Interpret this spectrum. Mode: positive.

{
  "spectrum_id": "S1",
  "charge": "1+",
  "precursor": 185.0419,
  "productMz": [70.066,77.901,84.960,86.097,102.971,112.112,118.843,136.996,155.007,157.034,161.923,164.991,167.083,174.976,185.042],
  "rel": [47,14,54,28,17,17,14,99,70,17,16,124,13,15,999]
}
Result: Reads as inorganic or metal-containing ion. A better scan would help confirm this. Estimated probability 0.78. RT 54 s.

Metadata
Organism or sample type: Streptomyces sp. 11-1-2
Mass spectrometer: Q Exactive
Preparation in this study: Agar plate cultures extracted with ethyl acetate, dried, redissolved in methanol; Vanquish UHPLC, C18 column, water/acetonitrile with formic acid gradient, Q Exactive Orbitrap, mixed polarity mode.
Study design: Streptomyces sp. 11-1-2, a potato scab pathogen, was cultured on two nutrient-rich agar media to profile its specialized metabolites, including the phytotoxins nigericin and geldanamycin. Extracts from strain cultures were compared with medium-only controls.
Genotype: wild type
Time: 14 days
Strain: 11-1-2
Material: agar culture ethyl acetate extract
Medium: yeast extract-malt extract-starch agar
Study: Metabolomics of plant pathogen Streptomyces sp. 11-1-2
